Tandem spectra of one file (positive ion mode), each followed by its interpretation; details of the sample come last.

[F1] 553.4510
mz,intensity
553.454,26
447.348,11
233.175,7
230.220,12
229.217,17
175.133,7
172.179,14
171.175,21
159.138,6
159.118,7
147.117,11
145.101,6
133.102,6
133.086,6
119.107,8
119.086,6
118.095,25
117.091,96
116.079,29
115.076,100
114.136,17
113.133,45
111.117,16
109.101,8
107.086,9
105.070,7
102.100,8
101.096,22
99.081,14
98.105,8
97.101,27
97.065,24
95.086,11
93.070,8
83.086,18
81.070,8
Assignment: Likely formula C29H58O8 ([M+NH4]+, ion C29H62NO8+). The selected precursor is its M+1 isotope peak. Retention time: 683 s.

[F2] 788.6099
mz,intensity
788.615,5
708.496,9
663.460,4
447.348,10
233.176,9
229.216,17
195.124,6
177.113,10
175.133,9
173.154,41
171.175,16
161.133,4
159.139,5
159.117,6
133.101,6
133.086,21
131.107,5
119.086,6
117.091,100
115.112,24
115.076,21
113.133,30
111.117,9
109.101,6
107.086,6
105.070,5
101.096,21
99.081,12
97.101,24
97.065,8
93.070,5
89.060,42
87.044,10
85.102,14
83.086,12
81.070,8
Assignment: Likely formula C40H82O13 ([M+NH4]+, ion C40H86NO13+). A better scan would help confirm this. Retention time: 689 s.
Fragment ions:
- 81.070 C6H9+
- 83.086 C6H11+
- 85.102 C6H13+
- 87.044 C4H7O2+
- 89.060 C4H9O2+
- 93.070 C7H9+
- 97.065 C6H9O+
- 97.101 C7H13+
- 99.081 C6H11O+
- 101.096 C6H13O+
- 105.070 C8H9+
- 107.086 C8H11+
- 109.101 C8H13+
- 111.117 C8H15+
- 113.133 C8H17+
- 115.076 C6H11O2+
- 115.112 C7H15O+
- 117.091 C6H13O2+
- 119.086 C9H11+
- 131.107 C7H15O2+
- 159.117 C12H15+
- 159.139 C9H19O2+
- 161.133 C12H17+
- 171.175 C11H23O+
- 173.154 C10H21O2+
- 175.133 C9H19O3+
- 177.113 C8H17O4+
- 229.216 C14H29O2+
- 233.176 C12H25O4+
- 788.615 C40H86NO13+ precursor

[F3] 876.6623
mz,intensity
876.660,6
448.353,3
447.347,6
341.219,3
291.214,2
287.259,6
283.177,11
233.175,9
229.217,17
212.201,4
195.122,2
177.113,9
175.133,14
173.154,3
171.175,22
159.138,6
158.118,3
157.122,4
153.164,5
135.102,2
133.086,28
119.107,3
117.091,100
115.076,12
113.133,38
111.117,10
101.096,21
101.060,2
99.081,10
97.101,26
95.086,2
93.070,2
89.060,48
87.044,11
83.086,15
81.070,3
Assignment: Tentative composition C44H94NO15+. This spectrum alone may not be enough to confirm it. Retention time: 684 s.
Ranked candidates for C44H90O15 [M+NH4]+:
- CCCCCCCCCCCCCCCCOCCOCCOCCOCCOCCOCCOCCOCCOCCOCCOCCOCCOCCOCCO, p=0.15
- not listed, p=0.85
Fragment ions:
- 83.086 C6H11+
- 87.044 C4H7O2+
- 89.060 C4H9O2+
- 97.101 C7H13+
- 99.081 C6H11O+
- 101.096 C6H13O+
- 111.117 C8H15+
- 113.133 C8H17+
- 115.076 C6H11O2+
- 117.091 C6H13O2+
- 153.164 C11H21+
- 157.122 C9H17O2+
- 159.138 C9H19O2+
- 171.175 C11H23O+
- 175.133 C9H19O3+
- 177.113 C8H17O4+
- 212.201 C13H26NO+
- 229.217 C14H29O2+
- 233.175 C12H25O4+
- 287.259 C17H35O3+
- 447.347 C28H47O4+
- 876.660 C44H94NO15+ precursor

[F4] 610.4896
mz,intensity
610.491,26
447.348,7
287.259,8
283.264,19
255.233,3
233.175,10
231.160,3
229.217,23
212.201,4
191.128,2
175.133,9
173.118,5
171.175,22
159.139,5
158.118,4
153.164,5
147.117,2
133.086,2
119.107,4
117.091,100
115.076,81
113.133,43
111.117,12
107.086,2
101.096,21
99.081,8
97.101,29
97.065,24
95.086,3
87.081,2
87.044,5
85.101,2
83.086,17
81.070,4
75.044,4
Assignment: Tentative formulas, best first: C32H68NO9+ (94% of fragment height). Top candidate: [M+NH4]+ of C32H64O9. Assuming C32H68NO9+: main product ions: 287.259 C17H35O3+, 283.264 C18H35O2+, 233.175 C12H25O4+, 229.217 C14H29O2+, 175.133 C9H19O3+, 173.118 C9H17O3+, 171.175 C11H23O+, 159.139 C9H19O2+, 153.164 C11H21+, 119.107 C6H15O2+, 117.091 C6H13O2+, 115.076 C6H11O2+, 113.133 C8H17+, 111.117 C8H15+, 101.096 C6H13O+, 99.081 C6H11O+, 97.101 C7H13+, 97.065 C6H9O+, 87.044 C4H7O2+, 83.086 C6H11+. Retention time: 693 s.

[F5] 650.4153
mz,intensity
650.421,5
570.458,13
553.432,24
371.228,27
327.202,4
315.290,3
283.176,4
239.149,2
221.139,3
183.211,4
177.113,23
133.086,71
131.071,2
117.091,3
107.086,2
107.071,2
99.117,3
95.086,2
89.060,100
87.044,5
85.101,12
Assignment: Tentatively CCCCCCCCCCCCCOCCOCCOCCOCCOCCOCCOCCOCCOS(=O)(=O)O or a related isomer (C29H60O12S, [M+NH4]+). Retention time: 690 s.
Ranked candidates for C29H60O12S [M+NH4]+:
- CCCCCCCCCCCCCOCCOCCOCCOCCOCCOCCOCCOCCOS(=O)(=O)O, p=0.40
- not listed, p=0.60
Fragment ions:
- 85.101 C6H13+
- 87.044 C4H7O2+
- 89.060 C4H9O2+
- 177.113 C8H17O4+
- 183.211 C13H27+
- 283.176 C12H27O7+
- 371.228 C16H35O9+
- 553.432 C29H61O9+ (H3NO3S lost)
- 650.421 C29H64NO12S+ precursor

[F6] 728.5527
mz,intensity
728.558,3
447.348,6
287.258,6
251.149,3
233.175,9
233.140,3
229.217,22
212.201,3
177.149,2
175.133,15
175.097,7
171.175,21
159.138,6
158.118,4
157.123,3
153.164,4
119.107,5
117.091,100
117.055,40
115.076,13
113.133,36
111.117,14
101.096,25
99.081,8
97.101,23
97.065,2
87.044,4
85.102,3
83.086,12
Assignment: Likely formula C37H74O12 ([M+NH4]+, ion C37H78NO12+). Retention time: 690 s.
Fragment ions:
- 83.086 C6H11+
- 87.044 C4H7O2+
- 97.101 C7H13+
- 99.081 C6H11O+
- 101.096 C6H13O+
- 111.117 C8H15+
- 113.133 C8H17+
- 115.076 C6H11O2+
- 117.055 C5H9O3+
- 117.091 C6H13O2+
- 119.107 C6H15O2+
- 153.164 C11H21+
- 159.138 C9H19O2+
- 171.175 C11H23O+
- 175.097 C8H15O4+
- 175.133 C9H19O3+
- 229.217 C14H29O2+
- 233.175 C12H25O4+
- 287.258 C17H35O3+
- 728.558 C37H78NO12+ precursor

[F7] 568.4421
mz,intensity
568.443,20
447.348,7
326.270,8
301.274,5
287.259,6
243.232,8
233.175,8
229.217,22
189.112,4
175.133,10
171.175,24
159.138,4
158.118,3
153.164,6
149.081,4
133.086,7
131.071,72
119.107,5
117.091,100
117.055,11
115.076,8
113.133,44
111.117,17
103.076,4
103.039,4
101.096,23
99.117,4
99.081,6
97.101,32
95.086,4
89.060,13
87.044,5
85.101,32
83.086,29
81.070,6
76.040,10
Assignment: Tentatively CCCCCCCCCCCCCCCOCCOCCOCCOCCOCCOCCOCC(=O)O or a related isomer (C29H58O9, [M+NH4]+). Likely class: Carboxylic acids and derivatives. A better scan would help confirm this. Retention time: 684 s.
Ranked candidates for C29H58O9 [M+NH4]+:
- CCCCCCCCCCCCCCCOCCOCCOCCOCCOCCOCCOCC(=O)O, p=0.63
- not listed, p=0.37
Fragment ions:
- 81.070 C6H9+
- 83.086 C6H11+
- 85.101 C6H13+
- 87.044 C4H7O2+
- 89.060 C4H9O2+
- 95.086 C7H11+
- 97.101 C7H13+
- 99.081 C6H11O+
- 101.096 C6H13O+
- 103.039 C4H7O3+
- 111.117 C8H15+
- 113.133 C8H17+
- 115.076 C6H11O2+
- 117.055 C5H9O3+
- 117.091 C6H13O2+
- 119.107 C6H15O2+
- 131.071 C6H11O3+
- 153.164 C11H21+
- 159.138 C9H19O2+
- 171.175 C11H23O+
- 175.133 C9H19O3+
- 229.217 C14H29O2+
- 233.175 C12H25O4+
- 243.232 C15H31O2+
- 287.259 C17H35O3+
- 301.274 C18H37O3+
- 568.443 C29H62NO9+ precursor

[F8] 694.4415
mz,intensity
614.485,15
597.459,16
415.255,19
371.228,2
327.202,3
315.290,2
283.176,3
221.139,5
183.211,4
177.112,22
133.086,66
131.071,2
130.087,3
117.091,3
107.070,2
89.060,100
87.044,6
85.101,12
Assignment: Tentatively CCCCCCCCCCCCCOCCOCCOCCOCCOCCOCCOCCOCCOCCOS(=O)(=O)O or a related isomer (C31H64O13S, [M+NH4]+). Retention time: 688 s.
Ranked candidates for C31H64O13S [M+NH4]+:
- CCCCCCCCCCCCCOCCOCCOCCOCCOCCOCCOCCOCCOCCOS(=O)(=O)O, p=0.35
- not listed, p=0.65
Fragment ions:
- 85.101 C6H13+
- 87.044 C4H7O2+
- 89.060 C4H9O2+
- 177.112 C8H17O4+
- 183.211 C13H27+
- 221.139 C10H21O5+
- 415.255 C18H39O10+
- 597.459 C31H65O10+ (H3NO3S lost)

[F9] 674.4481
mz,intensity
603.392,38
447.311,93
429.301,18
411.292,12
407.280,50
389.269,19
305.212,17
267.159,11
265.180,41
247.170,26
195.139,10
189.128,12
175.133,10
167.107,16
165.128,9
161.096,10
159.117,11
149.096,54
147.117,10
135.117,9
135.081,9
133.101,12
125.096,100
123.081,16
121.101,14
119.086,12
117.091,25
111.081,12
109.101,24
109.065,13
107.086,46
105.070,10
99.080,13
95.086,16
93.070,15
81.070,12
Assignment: Tentatively Monensin B, COC(C(C)C(=O)O)C(C)C1OC2(CCC(C)(C3CCC(C)(C4OC(C5OC(O)(CO)C(C)CC5C)CC4C)O3)O2)CC(O)C1C or a related isomer (C35H60O11, [M+NH4]+). Retention time: 687 s.
Ranked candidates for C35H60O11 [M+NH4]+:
- Monensin B, COC(C(C)C(=O)O)C(C)C1OC2(CCC(C)(C3CCC(C)(C4OC(C5OC(O)(CO)C(C)CC5C)CC4C)O3)O2)CC(O)C1C, p=0.42
- CCC1(C2OC(C3OC(O)(CO)C(C)CC3C)CC2C)CCC(C2(C)CCC3(CC(O)C(C)C(C(C)C(O)C(C)C(=O)O)O3)O2)O1, p=0.05
- not listed, p=0.53
Fragment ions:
- 81.070 C6H9+
- 93.070 C7H9+
- 95.086 C7H11+
- 99.080 C6H11O+
- 105.070 C8H9+
- 107.086 C8H11+
- 109.065 C7H9O+
- 109.101 C8H13+
- 111.081 C7H11O+
- 117.091 C6H13O2+
- 119.086 C9H11+
- 121.101 C9H13+
- 123.081 C8H11O+
- 125.096 C8H13O+
- 135.081 C9H11O+
- 135.117 C10H15+
- 147.117 C11H15+
- 149.096 C10H13O+
- 159.117 C12H15+
- 161.096 C11H13O+
- 165.128 C11H17O+
- 167.107 C10H15O2+
- 175.133 C9H19O3+
- 189.128 C13H17O+
- 195.139 C12H19O2+
- 247.170 C16H23O2+
- 265.180 C16H25O3+
- 267.159 C15H23O4+
- 305.212 C19H29O3+
- 407.280 C24H39O5+

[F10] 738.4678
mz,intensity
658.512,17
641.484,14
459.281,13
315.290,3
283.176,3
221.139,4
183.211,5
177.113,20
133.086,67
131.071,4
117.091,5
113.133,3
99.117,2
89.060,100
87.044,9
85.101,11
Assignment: Tentatively CCCCCCCCCCCCCOCCOCCOCCOCCOCCOCCOCCOCCOCCOCCOS(=O)(=O)O or a related isomer (C33H68O14S, [M+NH4]+). Retention time: 692 s.
Ranked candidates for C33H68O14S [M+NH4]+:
- CCCCCCCCCCCCCOCCOCCOCCOCCOCCOCCOCCOCCOCCOCCOS(=O)(=O)O, p=0.34
- not listed, p=0.66
Fragment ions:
- 85.101 C6H13+
- 87.044 C4H7O2+
- 89.060 C4H9O2+
- 117.091 C6H13O2+
- 177.113 C8H17O4+
- 183.211 C13H27+
- 459.281 C20H43O11+
- 641.484 C33H69O11+ (H3NO3S lost)

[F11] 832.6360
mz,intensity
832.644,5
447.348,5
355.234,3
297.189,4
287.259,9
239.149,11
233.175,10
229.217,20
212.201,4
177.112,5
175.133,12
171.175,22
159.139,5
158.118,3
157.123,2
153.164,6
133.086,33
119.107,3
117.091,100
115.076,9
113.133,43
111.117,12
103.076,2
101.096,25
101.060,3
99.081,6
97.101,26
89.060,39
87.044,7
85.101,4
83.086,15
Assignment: Likely formula C42H86O14 ([M+NH4]+, ion C42H90NO14+). Retention time: 684 s.
Fragment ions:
- 83.086 C6H11+
- 87.044 C4H7O2+
- 89.060 C4H9O2+
- 97.101 C7H13+
- 99.081 C6H11O+
- 101.096 C6H13O+
- 111.117 C8H15+
- 113.133 C8H17+
- 115.076 C6H11O2+
- 117.091 C6H13O2+
- 153.164 C11H21+
- 159.139 C9H19O2+
- 171.175 C11H23O+
- 175.133 C9H19O3+
- 177.112 C8H17O4+
- 229.217 C14H29O2+
- 233.175 C12H25O4+
- 239.149 C10H23O6+
- 287.259 C17H35O3+
- 447.348 C28H47O4+
- 832.644 C42H90NO14+ precursor

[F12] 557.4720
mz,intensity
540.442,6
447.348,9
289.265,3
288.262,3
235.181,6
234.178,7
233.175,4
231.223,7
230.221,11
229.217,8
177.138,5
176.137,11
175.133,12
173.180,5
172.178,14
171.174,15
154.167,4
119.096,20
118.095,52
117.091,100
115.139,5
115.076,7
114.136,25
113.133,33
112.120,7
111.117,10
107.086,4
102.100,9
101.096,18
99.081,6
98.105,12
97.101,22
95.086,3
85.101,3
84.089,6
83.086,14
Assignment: Low-mass fragments fit 171.174 C11H23O+, 117.091 C6H13O2+, 115.076 C6H11O2+, 113.133 C8H17+, 111.117 C8H15+, 101.096 C6H13O+, 99.081 C6H11O+, 97.101 C7H13+, 83.086 C6H11+. Retention time: 683 s.

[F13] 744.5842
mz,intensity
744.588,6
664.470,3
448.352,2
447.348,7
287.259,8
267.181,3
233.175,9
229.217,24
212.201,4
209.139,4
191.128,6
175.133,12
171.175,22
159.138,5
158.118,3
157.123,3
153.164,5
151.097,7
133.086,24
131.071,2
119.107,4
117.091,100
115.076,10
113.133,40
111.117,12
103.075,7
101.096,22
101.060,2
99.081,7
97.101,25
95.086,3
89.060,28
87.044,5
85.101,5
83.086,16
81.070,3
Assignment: Likely formula C38H78O12 ([M+NH4]+, ion C38H82NO12+). Retention time: 687 s.
Fragment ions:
- 83.086 C6H11+
- 85.101 C6H13+
- 87.044 C4H7O2+
- 89.060 C4H9O2+
- 97.101 C7H13+
- 99.081 C6H11O+
- 101.096 C6H13O+
- 103.075 C5H11O2+
- 111.117 C8H15+
- 113.133 C8H17+
- 115.076 C6H11O2+
- 117.091 C6H13O2+
- 119.107 C6H15O2+
- 151.097 C6H15O4+
- 153.164 C11H21+
- 159.138 C9H19O2+
- 171.175 C11H23O+
- 175.133 C9H19O3+
- 191.128 C9H19O4+
- 229.217 C14H29O2+
- 233.175 C12H25O4+
- 287.259 C17H35O3+
- 744.588 C38H82NO12+ precursor

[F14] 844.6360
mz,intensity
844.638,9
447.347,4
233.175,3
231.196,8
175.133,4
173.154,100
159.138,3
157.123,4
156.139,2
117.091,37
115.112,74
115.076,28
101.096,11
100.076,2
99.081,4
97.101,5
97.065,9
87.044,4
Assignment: Low-mass fragments fit 173.154 C10H21O2+, 117.091 C6H13O2+, 115.112 C7H15O+, 115.076 C6H11O2+, 101.096 C6H13O+, 97.101 C7H13+, 97.065 C6H9O+. Retention time: 685 s.

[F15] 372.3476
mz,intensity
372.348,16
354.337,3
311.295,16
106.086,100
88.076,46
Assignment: Likely N,N-bis(2-hydroxyethyl)octadecanamide, CCCCCCCCCCCCCCCCCC(=O)N(CCO)CCO or a close isomer (C22H45NO3, [M+H]+). Retention time: 685 s.
Ranked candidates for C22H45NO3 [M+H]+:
- N,N-bis(2-hydroxyethyl)octadecanamide, CCCCCCCCCCCCCCCCCC(=O)N(CCO)CCO, p=0.77
- not listed, p=0.23
Fragment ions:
- 88.076 C4H10NO+
- 106.086 C4H12NO2+
- 311.295 C20H39O2+ (C2H7NO lost)
- 372.348 C22H46NO3+ precursor

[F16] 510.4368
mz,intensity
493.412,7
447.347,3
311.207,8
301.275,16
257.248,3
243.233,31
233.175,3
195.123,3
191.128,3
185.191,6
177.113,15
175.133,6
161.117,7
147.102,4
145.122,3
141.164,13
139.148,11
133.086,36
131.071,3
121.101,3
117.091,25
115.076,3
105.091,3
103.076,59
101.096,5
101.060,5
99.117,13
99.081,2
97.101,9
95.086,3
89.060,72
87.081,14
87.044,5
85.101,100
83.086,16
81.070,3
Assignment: Tentatively CCCCCCCCCCCCCCCOCCOCCOCCOCCOCCOCCO or a related isomer (C27H56O7, [M+NH4]+). Likely class: Organooxygen compounds. Retention time: 683 s.
Ranked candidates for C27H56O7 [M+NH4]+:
- CCCCCCCCCCCCOCC(C)OCC(C)OCC(C)OCCOCCOCCO, p=0.18
- CCCCCCCCCCCCCCCOCCOCCOCCOCCOCCOCCO, p=0.05
- not listed, p=0.77
Fragment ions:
- 83.086 C6H11+
- 85.101 C6H13+
- 87.044 C4H7O2+
- 87.081 C5H11O+
- 97.101 C7H13+
- 99.117 C7H15+
- 101.060 C5H9O2+
- 101.096 C6H13O+
- 103.076 C5H11O2+
- 117.091 C6H13O2+
- 139.148 C10H19+
- 141.164 C10H21+
- 147.102 C7H15O3+
- 161.117 C8H17O3+
- 175.133 C9H19O3+
- 185.191 C12H25O+
- 243.233 C15H31O2+
- 311.207 C14H31O7+ (C13H29N lost)
- 493.412 C27H57O7+ (NH3 lost)

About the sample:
Source given for the study: environmental samples
Mass spectrometer: Q Exactive
Study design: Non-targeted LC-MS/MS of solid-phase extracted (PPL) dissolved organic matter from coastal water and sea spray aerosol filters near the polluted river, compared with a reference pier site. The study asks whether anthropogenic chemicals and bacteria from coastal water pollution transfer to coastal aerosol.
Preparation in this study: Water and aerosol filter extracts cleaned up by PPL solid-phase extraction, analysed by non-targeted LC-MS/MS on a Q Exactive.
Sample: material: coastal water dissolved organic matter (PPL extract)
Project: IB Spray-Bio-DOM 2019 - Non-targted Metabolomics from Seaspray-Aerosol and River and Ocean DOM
